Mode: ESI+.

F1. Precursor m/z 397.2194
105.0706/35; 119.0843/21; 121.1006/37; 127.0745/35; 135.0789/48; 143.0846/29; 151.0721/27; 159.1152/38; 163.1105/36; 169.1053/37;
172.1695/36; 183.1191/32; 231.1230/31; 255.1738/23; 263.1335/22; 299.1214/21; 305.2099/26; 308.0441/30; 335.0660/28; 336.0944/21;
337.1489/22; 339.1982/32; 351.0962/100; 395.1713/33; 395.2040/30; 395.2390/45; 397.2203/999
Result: Composition C19H34NaO7+; not identified further. Another ion of the same compound would help confirm this. RT = 3.5 min

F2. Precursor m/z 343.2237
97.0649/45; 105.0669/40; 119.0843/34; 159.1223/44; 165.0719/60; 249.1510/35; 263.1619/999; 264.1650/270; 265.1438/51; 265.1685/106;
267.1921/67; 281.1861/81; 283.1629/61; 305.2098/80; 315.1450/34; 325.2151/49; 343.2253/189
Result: Formula candidates: C20H32NaO3+ (51% of fragment height). RT = 3.7 min

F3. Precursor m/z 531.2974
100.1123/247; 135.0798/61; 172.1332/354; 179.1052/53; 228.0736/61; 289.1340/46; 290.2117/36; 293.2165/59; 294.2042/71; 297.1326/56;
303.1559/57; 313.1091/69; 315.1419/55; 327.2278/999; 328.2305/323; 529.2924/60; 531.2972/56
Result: Best ion formula, uncertain: C28H43N4O4S+. Confidence 0.61. RT = 3.7 min.
Assigned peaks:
- 100.1123 C6H14N+
- 135.0798 C9H11O+
- 172.1332 C9H18NO2+
- 315.1419 C19H23O2S+
- 327.2278 C17H31N2O4+

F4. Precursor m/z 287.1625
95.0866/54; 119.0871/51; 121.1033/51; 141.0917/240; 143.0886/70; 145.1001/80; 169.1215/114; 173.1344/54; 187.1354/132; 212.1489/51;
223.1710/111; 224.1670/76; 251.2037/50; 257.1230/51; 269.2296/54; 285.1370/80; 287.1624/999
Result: Best ion formula, uncertain: C16H24NaO3+. RT = 3.8 min

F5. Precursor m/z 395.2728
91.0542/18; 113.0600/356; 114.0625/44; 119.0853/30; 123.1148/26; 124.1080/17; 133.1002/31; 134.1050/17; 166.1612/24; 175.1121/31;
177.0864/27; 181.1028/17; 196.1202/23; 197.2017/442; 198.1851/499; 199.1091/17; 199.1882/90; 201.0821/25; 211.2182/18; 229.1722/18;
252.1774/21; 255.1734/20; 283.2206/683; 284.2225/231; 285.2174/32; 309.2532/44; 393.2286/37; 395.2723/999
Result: Low-mass fragments fit 113.0600 C6H9O2+. Formula candidates: C22H39N2O2S+ (67% of fragment height). RT = 3.9 min

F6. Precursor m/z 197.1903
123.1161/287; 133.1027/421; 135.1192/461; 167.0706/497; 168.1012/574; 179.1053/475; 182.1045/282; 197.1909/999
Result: Ion C13H25O+, likely [M+H]+ of C13H24O; structure open. Much of the strong signal is not assigned to this ion. RT = 4.0 min

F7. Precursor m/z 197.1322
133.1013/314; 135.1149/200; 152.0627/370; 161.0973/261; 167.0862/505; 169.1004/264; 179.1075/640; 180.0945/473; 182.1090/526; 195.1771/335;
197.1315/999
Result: Best ion formula, uncertain: C15H17+. RT = 4.1 min

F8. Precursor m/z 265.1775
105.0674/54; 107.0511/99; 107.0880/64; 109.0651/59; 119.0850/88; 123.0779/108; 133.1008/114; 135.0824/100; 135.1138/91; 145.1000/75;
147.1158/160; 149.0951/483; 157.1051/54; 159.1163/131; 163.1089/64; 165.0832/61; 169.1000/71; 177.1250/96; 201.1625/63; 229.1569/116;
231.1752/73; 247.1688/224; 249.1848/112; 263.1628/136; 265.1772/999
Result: Best ion formula, uncertain: C14H26NaO3+. RT = 4.1 min

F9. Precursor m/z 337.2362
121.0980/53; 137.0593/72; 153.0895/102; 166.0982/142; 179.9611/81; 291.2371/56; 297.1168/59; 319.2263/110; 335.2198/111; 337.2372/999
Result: Best ion formula, uncertain: C20H33O4+. RT = 4.1 min

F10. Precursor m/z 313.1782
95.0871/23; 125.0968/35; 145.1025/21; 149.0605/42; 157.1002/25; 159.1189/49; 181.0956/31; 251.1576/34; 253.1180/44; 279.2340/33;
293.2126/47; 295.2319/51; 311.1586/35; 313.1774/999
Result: Best ion formula, uncertain: C18H26NaO3+. This scan alone may not settle the call. RT = 4.4 min

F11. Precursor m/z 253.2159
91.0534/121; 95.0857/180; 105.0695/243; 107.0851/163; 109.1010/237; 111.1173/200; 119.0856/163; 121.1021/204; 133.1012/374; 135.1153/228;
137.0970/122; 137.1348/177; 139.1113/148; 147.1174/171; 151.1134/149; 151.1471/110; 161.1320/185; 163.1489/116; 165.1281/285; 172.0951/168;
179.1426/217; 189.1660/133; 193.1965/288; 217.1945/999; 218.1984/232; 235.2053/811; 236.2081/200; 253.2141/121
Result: Ion C16H29O2+, likely [M+H]+ of C16H28O2; structure open. Confidence 0.74. RT = 4.5 min.
Candidates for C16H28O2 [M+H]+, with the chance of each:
- 5-[(Z)-dodec-5-enyl]oxolan-2-one, CCCCCCC=CCCCCC1CCC(=O)O1 (0.27)
- 6-[(Z)-undec-4-enyl]oxan-2-one, CCCCCCC=CCCCC1CCCC(=O)O1 (0.04)
- something else (0.69)
Assigned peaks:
- 91.0534 C7H7+
- 95.0857 C7H11+
- 105.0695 C8H9+
- 107.0851 C8H11+
- 109.1010 C8H13+
- 111.1173 C8H15+
- 119.0856 C9H11+
- 121.1021 C9H13+
- 133.1012 C10H13+
- 137.0970 C9H13O+
- 139.1113 C9H15O+
- 151.1471 C11H19+
- 163.1489 C12H19+
- 165.1281 C11H17O+
- 179.1426 C12H19O+
- 217.1945 C16H25+
- 235.2053 C16H27O+
- 253.2141 precursor

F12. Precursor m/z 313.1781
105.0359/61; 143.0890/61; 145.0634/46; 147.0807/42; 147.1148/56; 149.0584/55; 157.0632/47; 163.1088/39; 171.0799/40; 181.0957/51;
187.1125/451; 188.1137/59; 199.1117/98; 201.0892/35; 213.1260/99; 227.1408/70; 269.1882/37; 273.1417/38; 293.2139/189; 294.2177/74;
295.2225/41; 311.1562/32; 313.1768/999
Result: Best ion formula, uncertain: C18H26NaO3+. Another ion of the same compound would help confirm this. Confidence 0.79. RT = 4.7 min.
Assigned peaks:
- 147.0807 C10H11O+
- 157.0632 C9H10NaO+
- 163.1088 C9H16NaO+
- 171.0799 C12H11O+
- 187.1125 C13H15O+
- 199.1117 C14H15O+
- 201.0892 C11H14NaO2+
- 227.1408 C14H20NaO+
- 269.1882 C17H26NaO+
- 313.1768 precursor

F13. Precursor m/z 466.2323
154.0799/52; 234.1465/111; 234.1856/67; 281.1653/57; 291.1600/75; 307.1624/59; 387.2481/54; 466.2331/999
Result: Best ion formula, uncertain: C26H32N3O5+. This scan alone may not settle the call. Confidence 0.78. RT = 4.8 min.
Assigned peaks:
- 234.1856 C15H24NO+
- 281.1653 C18H21N2O+
- 291.1600 C17H23O4+
- 466.2331 precursor

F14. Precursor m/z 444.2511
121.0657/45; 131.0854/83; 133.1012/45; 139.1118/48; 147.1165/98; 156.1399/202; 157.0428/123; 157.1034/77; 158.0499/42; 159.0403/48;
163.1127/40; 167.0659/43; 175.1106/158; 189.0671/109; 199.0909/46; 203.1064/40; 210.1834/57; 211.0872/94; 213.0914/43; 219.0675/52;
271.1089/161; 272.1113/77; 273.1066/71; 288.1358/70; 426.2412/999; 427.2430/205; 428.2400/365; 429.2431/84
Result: Neutral losses: H2O to 426.2412. Low-mass fragments fit 147.1165 C11H15+, 131.0854 C10H11+. RT = 4.8 min

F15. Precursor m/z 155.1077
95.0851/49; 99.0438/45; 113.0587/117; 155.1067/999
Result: Ion C9H15O2+, likely [M+H]+ of C9H14O2; structure open. Confidence 0.72. RT = 4.9 min.
Assigned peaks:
- 95.0851 C7H11+
- 99.0438 C5H7O2+
- 113.0587 C6H9O2+
- 155.1067 precursor

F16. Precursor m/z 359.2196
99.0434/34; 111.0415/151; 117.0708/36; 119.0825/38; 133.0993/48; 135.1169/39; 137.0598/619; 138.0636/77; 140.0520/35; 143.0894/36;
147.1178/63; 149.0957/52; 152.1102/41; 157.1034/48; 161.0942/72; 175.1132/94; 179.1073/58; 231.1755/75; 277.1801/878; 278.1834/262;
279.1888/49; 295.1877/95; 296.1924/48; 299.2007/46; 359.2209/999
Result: Best ion formula, uncertain: C20H32NaO4+. Confidence 0.63. RT = 5.0 min.
Assigned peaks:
- 111.0415 C4H8NaO2+
- 117.0708 C9H9+
- 135.1169 C10H15+
- 137.0598 C8H9O2+
- 147.1178 C11H15+
- 149.0957 C10H13O+
- 161.0942 C9H14NaO+
- 179.1073 C11H15O2+
- 231.1755 C16H23O+
- 277.1801 C17H25O3+
- 295.1877 C15H28NaO4+
- 299.2007 C20H27O2+
- 359.2209 precursor

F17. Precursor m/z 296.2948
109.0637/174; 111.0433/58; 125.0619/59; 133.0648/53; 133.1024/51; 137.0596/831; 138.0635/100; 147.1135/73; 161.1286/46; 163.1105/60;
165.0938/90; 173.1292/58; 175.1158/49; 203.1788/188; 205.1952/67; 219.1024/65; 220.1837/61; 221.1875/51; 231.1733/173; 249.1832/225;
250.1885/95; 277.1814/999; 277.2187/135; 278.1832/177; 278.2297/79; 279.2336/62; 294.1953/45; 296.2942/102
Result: Best ion formula, uncertain: C19H38NO+. The call may need more than this one scan. Much of the strong signal is not assigned to this ion. RT = 5.0 min

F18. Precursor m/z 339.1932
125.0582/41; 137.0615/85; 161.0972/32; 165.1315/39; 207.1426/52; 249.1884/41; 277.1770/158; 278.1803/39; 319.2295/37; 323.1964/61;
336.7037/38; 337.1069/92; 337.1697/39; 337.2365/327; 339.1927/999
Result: Best ion formula, uncertain: C20H28NaO3+. This scan alone may not settle the call. RT = 5.1 min

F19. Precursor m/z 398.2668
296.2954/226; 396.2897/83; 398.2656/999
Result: Best ion formula, uncertain: C23H37NNaO3+. Another ion of the same compound would help confirm this. RT = 5.2 min

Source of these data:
Source: Cyanobacteria
Acquired on: maXis
Study: Cyanobacteria Plate 32 33 34
Repository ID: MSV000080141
